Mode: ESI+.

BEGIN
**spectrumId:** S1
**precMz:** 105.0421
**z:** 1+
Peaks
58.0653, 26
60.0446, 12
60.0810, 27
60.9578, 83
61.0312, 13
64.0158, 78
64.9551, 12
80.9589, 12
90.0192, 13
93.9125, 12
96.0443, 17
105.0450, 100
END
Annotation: Not annotated. Elutes at 11.0 min. CE 40.

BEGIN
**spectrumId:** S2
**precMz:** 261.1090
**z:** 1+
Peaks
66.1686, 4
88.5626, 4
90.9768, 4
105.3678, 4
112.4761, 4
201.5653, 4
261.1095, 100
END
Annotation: Composition C13H18NaO4+; not identified further. Another ion of the same compound would help confirm this. Elutes at 11.0 min. CE 40.

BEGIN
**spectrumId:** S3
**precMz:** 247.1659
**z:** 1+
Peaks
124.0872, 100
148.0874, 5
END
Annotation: Tentative composition C12H19N6+. Confidence 0.74. Elutes at 11.1 min. CE 40.
Peak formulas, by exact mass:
- 148.0874: C8H10N3+ loss of C4H9N3
- 124.0872: C6H10N3+

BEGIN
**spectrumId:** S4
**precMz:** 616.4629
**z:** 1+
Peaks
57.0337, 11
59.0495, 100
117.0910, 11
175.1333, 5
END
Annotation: [M+NH4]+ of C30H62O11, probably PPG (10), CC(O)COC(C)COC(C)COC(C)COC(C)COC(C)COC(C)COC(C)COC(C)COC(C)CO. Class: Organooxygen compounds. Confidence 0.81. Elutes at 11.1 min. CE 40.
Candidates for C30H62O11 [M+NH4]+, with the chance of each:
- PPG (10), CC(O)COC(C)COC(C)COC(C)COC(C)COC(C)COC(C)COC(C)COC(C)COC(C)CO 0.81
- CC(O)COC(C)COC(C)COC(C)COC(C)COCC(C)OCC(C)OCC(C)OCC(C)OCC(C)O 0.06
- not listed 0.13
Peak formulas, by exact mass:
- 175.1333: C9H19O3+
- 117.0910: C6H13O2+
- 59.0495: C3H7O+
- 57.0337: C3H5O+

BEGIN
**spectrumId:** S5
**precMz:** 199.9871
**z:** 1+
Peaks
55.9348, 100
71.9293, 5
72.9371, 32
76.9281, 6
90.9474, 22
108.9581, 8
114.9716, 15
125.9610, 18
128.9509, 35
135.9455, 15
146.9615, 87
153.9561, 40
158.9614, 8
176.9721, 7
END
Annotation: Likely inorganic or metal-containing ion. Confidence 0.80. Elutes at 11.1 min. CE 40.

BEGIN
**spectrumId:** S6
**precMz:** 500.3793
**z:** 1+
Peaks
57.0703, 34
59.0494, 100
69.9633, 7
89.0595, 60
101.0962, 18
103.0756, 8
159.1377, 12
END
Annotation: Not annotated. Elutes at 11.2 min. CE 40.

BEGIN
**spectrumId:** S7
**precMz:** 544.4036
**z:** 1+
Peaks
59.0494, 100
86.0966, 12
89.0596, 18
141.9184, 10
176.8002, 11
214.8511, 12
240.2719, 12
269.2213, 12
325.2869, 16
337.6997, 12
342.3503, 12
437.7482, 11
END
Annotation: Unknown. Elutes at 11.2 min. CE 40.

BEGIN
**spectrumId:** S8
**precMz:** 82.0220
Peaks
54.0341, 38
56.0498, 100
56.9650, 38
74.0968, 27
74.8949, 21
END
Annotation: Not annotated. The spectrum may be mixed. Elutes at 11.3 min. CE 40.

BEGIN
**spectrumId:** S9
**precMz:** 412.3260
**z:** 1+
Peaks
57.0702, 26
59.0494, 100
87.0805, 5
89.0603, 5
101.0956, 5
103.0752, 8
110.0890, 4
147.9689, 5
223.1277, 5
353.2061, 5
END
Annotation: No annotation. Elutes at 11.3 min. CE 40.

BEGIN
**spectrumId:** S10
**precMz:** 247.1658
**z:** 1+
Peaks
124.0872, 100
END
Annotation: Composition C12H19N6+; not identified further. Confidence 0.99. Elutes at 11.3 min. CE 40.
Peak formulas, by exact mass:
- 124.0872: C6H10N3+

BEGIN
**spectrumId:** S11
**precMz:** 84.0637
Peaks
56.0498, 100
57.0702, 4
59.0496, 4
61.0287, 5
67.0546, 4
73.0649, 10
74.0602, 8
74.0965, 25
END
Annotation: Likely formula C4H6N2 ([M+H]+, ion C4H7N2+). The selected precursor is its M+1 isotope peak. Confidence 0.72. The spectrum may be mixed. Elutes at 11.3 min. CE 40.

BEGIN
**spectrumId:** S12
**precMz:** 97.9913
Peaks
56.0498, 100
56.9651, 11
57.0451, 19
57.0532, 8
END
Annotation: No annotation. The spectrum may be mixed. Elutes at 11.3 min. CE 40.

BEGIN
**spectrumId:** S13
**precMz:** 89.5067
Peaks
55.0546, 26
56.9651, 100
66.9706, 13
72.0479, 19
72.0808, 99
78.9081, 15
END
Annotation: Not annotated. Elutes at 11.3 min. CE 40.

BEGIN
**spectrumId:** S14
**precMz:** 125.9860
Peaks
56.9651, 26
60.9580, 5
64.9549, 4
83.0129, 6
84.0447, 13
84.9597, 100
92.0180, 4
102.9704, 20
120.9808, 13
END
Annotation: Probably not a sample metabolite as such: calcium adduct ion, CaC3H4NO2+. Confidence 0.65. Elutes at 11.3 min. CE 40.

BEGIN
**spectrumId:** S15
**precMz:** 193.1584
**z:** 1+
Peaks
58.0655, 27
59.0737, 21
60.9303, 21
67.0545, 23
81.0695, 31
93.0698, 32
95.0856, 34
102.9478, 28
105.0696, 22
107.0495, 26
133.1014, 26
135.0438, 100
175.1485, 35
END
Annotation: Composition C13H21O+; not identified further. Confidence 0.99. Elutes at 11.3 min. CE 40.
Peak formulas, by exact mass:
- 175.1485: C13H19+ loss of H2O
- 133.1014: C10H13+ loss of C3H8O
- 107.0495: C7H7O+ loss of C6H14
- 105.0696: C8H9+ loss of C5H12O
- 95.0856: C7H11+ loss of C6H10O
- 93.0698: C7H9+
- 81.0695: C6H9+
- 67.0545: C5H7+

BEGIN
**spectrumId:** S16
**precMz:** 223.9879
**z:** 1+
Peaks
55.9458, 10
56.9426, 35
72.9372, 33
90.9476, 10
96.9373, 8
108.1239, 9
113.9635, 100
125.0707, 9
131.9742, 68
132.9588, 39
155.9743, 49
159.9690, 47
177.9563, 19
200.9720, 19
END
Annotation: Likely inorganic or metal-containing ion. Confidence 0.80. Elutes at 11.3 min. CE 40.

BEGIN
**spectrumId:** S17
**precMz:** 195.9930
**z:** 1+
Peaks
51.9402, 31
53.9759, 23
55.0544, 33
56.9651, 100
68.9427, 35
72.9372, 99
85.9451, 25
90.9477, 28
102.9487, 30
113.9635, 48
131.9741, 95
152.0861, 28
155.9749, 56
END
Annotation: Likely inorganic or metal-containing ion. Confidence 0.80. Elutes at 11.3 min. CE 40.

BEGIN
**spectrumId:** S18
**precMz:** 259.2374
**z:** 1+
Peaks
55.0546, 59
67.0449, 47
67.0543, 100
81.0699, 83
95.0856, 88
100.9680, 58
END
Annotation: Tentative composition C14H31N2O2+. This scan alone may not settle the call. Confidence 0.72. Elutes at 11.4 min. CE 40.
Peak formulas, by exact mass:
- 95.0856: C7H11+
- 81.0699: C6H9+
- 67.0543: C5H7+
- 55.0546: C4H7+

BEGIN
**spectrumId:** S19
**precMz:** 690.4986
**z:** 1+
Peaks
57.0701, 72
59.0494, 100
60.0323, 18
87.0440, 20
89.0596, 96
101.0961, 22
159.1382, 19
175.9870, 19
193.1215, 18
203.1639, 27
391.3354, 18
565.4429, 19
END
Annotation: No confident match or formula. Elutes at 11.4 min. CE 40.

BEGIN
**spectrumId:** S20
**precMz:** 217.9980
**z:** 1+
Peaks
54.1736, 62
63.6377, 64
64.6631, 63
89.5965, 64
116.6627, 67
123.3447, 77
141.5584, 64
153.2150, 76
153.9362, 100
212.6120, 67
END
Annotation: Likely inorganic or metal-containing ion. This scan alone may not settle the call. Confidence 0.78. Elutes at 11.4 min. CE 40.

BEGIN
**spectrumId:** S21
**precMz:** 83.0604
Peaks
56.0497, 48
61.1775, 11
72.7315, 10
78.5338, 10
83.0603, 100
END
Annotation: Likely formula C4H6N2 ([M+H]+, ion C4H7N2+). This scan alone may not settle the call. Confidence 0.86. Elutes at 11.4 min. CE 40.
Candidates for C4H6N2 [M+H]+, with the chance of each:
- Fomepizole, Cc1cn[nH]c1 0.24
- 1H-pyrrol-2-amine, Nc1ccc[nH]1 0.03
- 4-methylimidazole, Cc1cnc[nH]1 0.03
- not listed 0.70
Peak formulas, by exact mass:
- 83.0603: precursor
- 56.0497: C3H6N+ loss of HCN

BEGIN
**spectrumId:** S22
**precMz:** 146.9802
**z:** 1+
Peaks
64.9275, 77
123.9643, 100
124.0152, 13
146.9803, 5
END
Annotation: Likely inorganic or metal-containing ion. Confidence 0.80. Elutes at 11.4 min. CE 40.

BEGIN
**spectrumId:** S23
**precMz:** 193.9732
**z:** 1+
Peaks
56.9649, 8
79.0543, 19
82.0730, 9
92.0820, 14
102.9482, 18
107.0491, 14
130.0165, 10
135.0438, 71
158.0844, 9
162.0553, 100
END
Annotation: Unknown. The spectrum may be mixed. Elutes at 11.4 min. CE 40.

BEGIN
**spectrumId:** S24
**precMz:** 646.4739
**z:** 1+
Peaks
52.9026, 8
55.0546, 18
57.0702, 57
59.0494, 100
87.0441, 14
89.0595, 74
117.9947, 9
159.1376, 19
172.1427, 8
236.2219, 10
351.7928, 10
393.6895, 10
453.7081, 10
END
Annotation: Unknown. Elutes at 11.4 min. CE 40.

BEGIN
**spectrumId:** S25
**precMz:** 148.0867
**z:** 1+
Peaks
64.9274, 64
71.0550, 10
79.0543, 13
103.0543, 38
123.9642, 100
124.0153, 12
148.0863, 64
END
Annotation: Likely inorganic or metal-containing ion. This scan alone may not settle the call. Confidence 0.78. Elutes at 11.4 min. CE 40.

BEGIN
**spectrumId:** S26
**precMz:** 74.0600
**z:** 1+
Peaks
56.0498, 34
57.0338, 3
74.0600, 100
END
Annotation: [M+H]+ of C3H7NO; best candidate, uncertain: Aminoacetone, CC(=O)CN. Confidence 0.52. Elutes at 11.4 min. CE 40.
Candidates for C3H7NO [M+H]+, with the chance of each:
- Aminoacetone, CC(=O)CN 0.52
- not listed 0.48
Peak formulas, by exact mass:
- 74.0600: precursor
- 57.0338: C3H5O+ loss of NH3
- 56.0498: C3H6N+ loss of H2O

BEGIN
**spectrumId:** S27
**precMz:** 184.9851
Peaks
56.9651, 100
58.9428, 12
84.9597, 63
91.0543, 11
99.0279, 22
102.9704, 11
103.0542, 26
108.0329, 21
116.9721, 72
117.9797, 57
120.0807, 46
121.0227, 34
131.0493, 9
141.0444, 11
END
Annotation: Likely inorganic or metal-containing ion. This scan alone may not settle the call. Confidence 0.78. Elutes at 11.4 min. CE 40.

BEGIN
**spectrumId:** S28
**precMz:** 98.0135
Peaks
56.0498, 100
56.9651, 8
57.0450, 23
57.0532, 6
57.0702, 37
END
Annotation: Unknown. The spectrum may be mixed. Elutes at 11.4 min. CE 40.

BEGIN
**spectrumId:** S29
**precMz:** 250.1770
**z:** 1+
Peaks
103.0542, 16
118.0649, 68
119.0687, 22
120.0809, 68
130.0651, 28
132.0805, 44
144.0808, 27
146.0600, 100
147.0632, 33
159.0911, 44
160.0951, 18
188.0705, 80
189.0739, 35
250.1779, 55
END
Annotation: Composition C13H25NNaO2+; not identified further. Another ion of the same compound would help confirm this. Some main peaks are unassigned, so the spectrum may be mixed. Elutes at 11.4 min. CE 40.

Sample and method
Species: Canis lupus familiaris
Instrument: Thermo Q Exactive Orbitrap
Material: serum
Sample metadata: chromatography: Reversed phase; ACE Excel 2 C18-PFP (100 x 2.1mm, 2um)
Study: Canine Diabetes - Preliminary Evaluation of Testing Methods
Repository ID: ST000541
